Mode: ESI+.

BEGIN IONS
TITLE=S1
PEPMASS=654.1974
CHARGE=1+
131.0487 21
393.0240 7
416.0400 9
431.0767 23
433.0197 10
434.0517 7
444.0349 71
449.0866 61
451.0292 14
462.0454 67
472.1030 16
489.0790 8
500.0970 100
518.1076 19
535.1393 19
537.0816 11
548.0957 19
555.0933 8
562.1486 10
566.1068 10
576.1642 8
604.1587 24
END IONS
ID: Formula candidates: C36H32NO11+, score 0.55. If C36H32NO11+: fragment formulas: 604.1587 C35H26NO9+, 576.1642 C34H26NO8+, 566.1068 C31H20NO10+, 562.1486 C33H24NO8+, 537.0816 C30H17O10+, 535.1393 C32H23O8+, 518.1076 C27H20NO10+, 500.0970 C27H18NO9+, 489.0790 C26H17O10+, 472.1030 C26H18NO8+, 462.0454 C23H12NO10+, 449.0866 C24H17O9+, 434.0517 C22H12NO9+, 431.0767 C24H15O8+, 131.0487 C9H7O+. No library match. Retention 555 s.

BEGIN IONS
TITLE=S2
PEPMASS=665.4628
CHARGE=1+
81.0696 27 C6H9+
95.0852 23 C7H11+
97.0646 31 C6H9O+
107.0852 14 C8H11+
109.1011 15 C8H13+
121.1009 25 C9H13+
123.0806 13 C8H11O+
133.1012 19 C10H13+
135.0799 13 C9H11O+
135.1164 15 C10H15+
149.0960 59 C10H13O+
165.0914 16 C10H13O2+
175.0755 22 C11H11O2+
177.0912 100 C11H13O2+
187.1123 18 C13H15O+
193.0854 17 C11H13O3+
195.1012 13 C11H15O3+
229.1223 28 C15H17O2+
247.1332 56 C15H19O3+
271.2424 13 C20H31+
575.4103 22 C38H55O4+
593.4199 26 C38H57O5+
END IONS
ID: Best ion formula, uncertain: C38H65O9+. Retention 556 s.

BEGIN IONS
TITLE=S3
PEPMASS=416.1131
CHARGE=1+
131.0491 5 C9H7O+
174.0553 4 C10H8NO2+
192.0652 25 C10H10NO3+
216.0655 10 C12H10NO3+
242.0444 11 C13H8NO4+
255.0291 4
256.0609 6 C14H10NO4+
269.0663 2
273.0394 8 C14H9O6+
284.0555 100 C15H10NO5+
284.0920 3
312.0501 5 C16H10NO6+
359.0910 5 C22H15O5+
388.1180 6 C23H18NO5+
END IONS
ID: Best ion formula, uncertain: C24H18NO6+. Retention 558 s.

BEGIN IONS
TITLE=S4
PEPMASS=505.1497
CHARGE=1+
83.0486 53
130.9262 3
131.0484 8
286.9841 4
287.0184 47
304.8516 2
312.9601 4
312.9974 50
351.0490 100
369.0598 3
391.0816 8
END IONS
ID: Formula candidates: C28H25O9+, score 0.85. If C28H25O9+: fragments: 391.0816 C22H15O7+, 351.0490 C19H11O7+, 131.0484 C9H7O+, 83.0486 C5H7O+. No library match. Retention 563 s.

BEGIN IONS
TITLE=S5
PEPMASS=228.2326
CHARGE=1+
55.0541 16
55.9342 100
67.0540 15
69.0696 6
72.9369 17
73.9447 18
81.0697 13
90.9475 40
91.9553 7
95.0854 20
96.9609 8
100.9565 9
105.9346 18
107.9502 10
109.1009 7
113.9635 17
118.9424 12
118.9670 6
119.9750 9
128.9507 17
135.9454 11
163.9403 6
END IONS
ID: Low-mass fragments fit 69.0696 C5H9+, 55.0541 C4H7+. Formula: undetermined. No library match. Retention 564 s.

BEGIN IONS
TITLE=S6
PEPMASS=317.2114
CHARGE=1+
67.0544 34 C5H7+
81.0702 20 C6H9+
91.0546 8 C7H7+
93.0704 20 C7H9+
95.0496 25 C6H7O+
95.0858 19 C7H11+
105.0702 9 C8H9+
107.0860 43 C8H11+
109.0655 25 C7H9O+
109.1017 100 C8H13+
119.0862 45 C9H11+
121.1015 11 C9H13+
123.0810 23 C8H11O+
133.1021 10
135.0809 9 C9H11O+
137.0970 28
145.1017 12 C11H13+
149.0976 8
151.0764 67
189.1291 17
192.9510 6
207.1385 11 C13H19O2+
END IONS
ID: Ion C20H29O3+, likely [M+H]+ of C20H28O3; structure open. Retention 564 s.
Ranked candidates for C20H28O3 [M+H]+: hydroxyretinoate, CC(C=CC1=C(C)C(O)CCC1(C)C)=CC=CC(C)=CC(=O)O: 18% | CC(C=CC1=C(C)C(=O)C(O)CC1(C)C)=CC=CC(C)=CCO: 7% | CC(C=CC=C(C)C=CC(=O)C1(C)CC(O)CC1(C)C)=CC=O: 5% | CC(C=CC=C(C)C=CC12OC1(C)CC(O)CC2(C)C)=CC=O (in silico): 3% | other: 67%

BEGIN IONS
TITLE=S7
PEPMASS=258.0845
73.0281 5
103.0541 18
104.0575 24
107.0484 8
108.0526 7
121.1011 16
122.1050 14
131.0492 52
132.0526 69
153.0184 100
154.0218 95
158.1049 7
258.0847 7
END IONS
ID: Low-mass fragments fit 103.0541 C8H7+, 73.0281 C3H5O2+. Formula: undetermined. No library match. Retention 565 s.

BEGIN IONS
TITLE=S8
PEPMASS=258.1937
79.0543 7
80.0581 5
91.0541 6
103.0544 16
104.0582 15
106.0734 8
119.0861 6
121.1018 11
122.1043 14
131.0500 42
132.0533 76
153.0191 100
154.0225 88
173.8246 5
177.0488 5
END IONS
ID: Best ion formula, uncertain: C18H25O+. The selected precursor is its M+1 isotope peak. Retention 565 s.

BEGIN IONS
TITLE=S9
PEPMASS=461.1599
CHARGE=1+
131.0487 21 C9H7O+
131.0855 3
161.0955 8 C11H13O+
175.0760 3
183.0281 12 C8H7O5+
187.0750 36 C12H11O2+
205.0842 9
219.0651 45 C12H11O4+
235.0238 7 C11H7O6+
237.0777 8
239.0314 4
257.0444 4
257.0802 4 C15H13O4+
269.0809 5 C16H13O4+
283.0238 50
299.0553 7 C16H11O6+
301.0342 100 C15H9O7+
323.1271 4 C20H19O4+
339.0867 19 C19H15O6+
345.0702 3
357.0965 5 C19H17O7+
387.0871 6 C23H15O6+
END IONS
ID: Best ion formula, uncertain: C27H25O7+. Another ion of the same compound would help confirm this. Retention 567 s.

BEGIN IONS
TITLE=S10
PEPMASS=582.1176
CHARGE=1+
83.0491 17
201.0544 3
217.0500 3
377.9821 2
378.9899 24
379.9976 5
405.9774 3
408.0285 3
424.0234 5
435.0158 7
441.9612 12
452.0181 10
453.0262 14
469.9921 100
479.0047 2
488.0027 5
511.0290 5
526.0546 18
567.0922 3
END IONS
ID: Precursor loses C4H8 to 526.0546. Low-mass fragments fit 83.0491 C5H7O+. Formula: undetermined. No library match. Retention 583 s.

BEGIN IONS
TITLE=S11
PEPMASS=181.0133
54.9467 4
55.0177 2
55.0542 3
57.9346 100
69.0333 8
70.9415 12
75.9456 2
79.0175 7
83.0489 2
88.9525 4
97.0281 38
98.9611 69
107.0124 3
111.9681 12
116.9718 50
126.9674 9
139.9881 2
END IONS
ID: Ion formula C8H5O5+; adduct and structure open. Possibly formed in the source. Much of the strong signal is not assigned to this ion. Retention 584 s.

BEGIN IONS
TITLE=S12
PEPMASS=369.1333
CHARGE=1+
115.0864 6
131.0492 31 C9H7O+
153.0503 5
162.0313 8
169.8323 6
183.0289 7 C8H7O5+
203.0332 18 C11H7O4+
219.0661 32
221.0452 11
223.0608 7
247.0606 100 C13H11O5+
265.0717 36
327.9436 6
END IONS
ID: Ion C21H21O6+, likely [M+H]+ of C21H20O6; structure open. Retention 590 s.

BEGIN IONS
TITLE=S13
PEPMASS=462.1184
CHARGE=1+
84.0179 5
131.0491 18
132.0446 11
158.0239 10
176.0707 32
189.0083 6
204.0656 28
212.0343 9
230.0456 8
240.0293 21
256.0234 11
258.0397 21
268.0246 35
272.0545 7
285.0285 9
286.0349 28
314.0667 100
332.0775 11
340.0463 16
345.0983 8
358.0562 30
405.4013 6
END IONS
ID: Formula candidates: C20H25NNaO8S+, score 0.13. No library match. Retention 593 s.

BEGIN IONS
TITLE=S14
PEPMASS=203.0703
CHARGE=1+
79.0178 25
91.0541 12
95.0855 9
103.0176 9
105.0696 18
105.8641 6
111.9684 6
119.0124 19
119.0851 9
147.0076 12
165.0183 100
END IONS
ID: Best ion formula, uncertain: C12H11O3+. Much of the strong signal is not assigned to this ion. Retention 601 s.

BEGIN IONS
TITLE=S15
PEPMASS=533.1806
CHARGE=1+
103.0540 5 C8H7+
115.0540 8 C9H7+
131.0489 100 C9H7O+
143.0489 6 C10H7O+
159.0437 4
159.0805 6 C11H11O+
187.0754 14 C12H11O2+
203.0338 17 C11H7O4+
231.1021 7 C14H15O3+
249.0404 3
265.0863 5 C17H13O3+
273.0396 5 C14H9O6+
283.0246 5
289.0863 7 C19H13O3+
301.0341 11 C15H9O7+
317.0812 40 C20H13O4+
319.0975 5
345.0747 4 C21H13O5+
365.0658 3
375.0862 13 C22H15O6+
385.0718 18
403.0826 8
END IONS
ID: Best ion formula, uncertain: C30H29O9+. Retention 606 s.

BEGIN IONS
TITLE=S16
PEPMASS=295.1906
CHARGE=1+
57.0332 18 C3H5O+
57.0696 100 C4H9+
73.0280 22 C3H5O2+
83.0488 10 C5H7O+
83.0852 19 C6H11+
85.0280 98 C4H5O2+
95.0853 7 C7H11+
101.0229 80 C4H5O3+
119.0851 12 C9H11+
121.1010 14 C9H13+
133.1009 31 C10H13+
137.0595 24 C8H9O2+
137.0959 6 C9H13O+
139.1115 33 C9H15O+
147.1166 11 C11H15+
161.0959 16 C11H13O+
165.0546 22 C9H9O3+
175.1116 56 C12H15O+
179.1068 8 C11H15O2+
193.1221 28 C12H17O2+
203.1067 6
221.1175 27 C13H17O3+
END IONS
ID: Ion C17H27O4+, likely [M+H]+ of C17H26O4; structure open. Retention 609 s.

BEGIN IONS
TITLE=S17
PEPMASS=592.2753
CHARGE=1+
81.0698 6 C6H9+
95.0856 9 C7H11+
105.0699 8 C8H9+
109.1012 8 C8H13+
119.0851 11 C9H11+
133.1015 10 C10H13+
135.1164 5 C10H15+
147.1166 21 C11H15+
149.1328 5 C11H17+
161.1326 24 C12H17+
189.1632 6 C14H21+
203.1796 100 C15H23+
204.1872 60 C15H24+•
241.7529 6
365.2102 6 C24H29O3+
382.3509 5
END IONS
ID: Best ion formula, uncertain: C30H42NO11+. Retention 610 s.

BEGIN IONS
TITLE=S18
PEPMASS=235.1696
55.0545 11 C4H7+
57.0701 100 C4H9+
67.0544 8 C5H7+
69.0337 11 C4H5O+
69.0701 9 C5H9+
79.0544 9 C6H7+
81.0700 12 C6H9+
91.0546 11 C7H7+
93.0702 16 C7H9+
95.0859 17 C7H11+
97.0652 14 C6H9O+
105.0703 25 C8H9+
107.0859 14 C8H11+
109.0652 6 C7H9O+
119.0862 15 C9H11+
121.1019 6 C9H13+
123.0447 6 C7H7O2+
133.1020 10
151.0759 6 C9H11O2+
161.0606 9
179.0350 12
179.0713 7
END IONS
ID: Ion C15H23O2+, likely [M+H]+ of C15H22O2; structure open. Retention 614 s.

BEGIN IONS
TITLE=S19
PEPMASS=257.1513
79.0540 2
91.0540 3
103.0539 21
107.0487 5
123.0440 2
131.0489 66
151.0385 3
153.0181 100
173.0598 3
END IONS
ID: Ion formula C15H22NaO2+; adduct and structure open. Another ion of the same compound would help confirm this. Much of the strong signal is not assigned to this ion. Retention 616 s.

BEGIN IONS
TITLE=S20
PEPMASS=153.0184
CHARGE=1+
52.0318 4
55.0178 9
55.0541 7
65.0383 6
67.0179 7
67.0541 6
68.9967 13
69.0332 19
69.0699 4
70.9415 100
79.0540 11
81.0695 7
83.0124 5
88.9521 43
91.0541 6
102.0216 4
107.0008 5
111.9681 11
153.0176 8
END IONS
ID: Best ion formula, uncertain: C7H5O4+. Much of the strong signal is not assigned to this ion. Retention 621 s.

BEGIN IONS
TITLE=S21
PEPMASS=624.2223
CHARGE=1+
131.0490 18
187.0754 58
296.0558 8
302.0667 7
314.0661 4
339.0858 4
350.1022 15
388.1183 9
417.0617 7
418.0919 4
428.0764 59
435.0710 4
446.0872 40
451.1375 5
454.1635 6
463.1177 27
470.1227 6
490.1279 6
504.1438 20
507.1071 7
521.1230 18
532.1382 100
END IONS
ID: Formula candidates: C28H38N3O11S+, score 0.12. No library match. Retention 626 s.

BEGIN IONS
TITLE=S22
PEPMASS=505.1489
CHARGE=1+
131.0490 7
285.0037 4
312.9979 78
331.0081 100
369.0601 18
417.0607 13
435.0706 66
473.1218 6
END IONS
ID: Formula candidates: C28H25O9+, score 0.83. If C28H25O9+: fragment formulas: 473.1218 C27H21O8+, 435.0706 C23H15O9+, 417.0607 C23H13O8+, 369.0601 C19H13O8+, 131.0490 C9H7O+. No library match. Retention 630 s.

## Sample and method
Organism: Piper
Mass spectrometer: Orbitrap ID-X
Preparation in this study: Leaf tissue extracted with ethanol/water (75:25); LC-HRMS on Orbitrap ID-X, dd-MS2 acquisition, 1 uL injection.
Method: LC-HRMS Orbitrap ID-X, dd-MS2, 1 uL injection
Material: leaf
Extract: ethanol/water 75:25
Study: Piper Plants LC-HRMS Screening
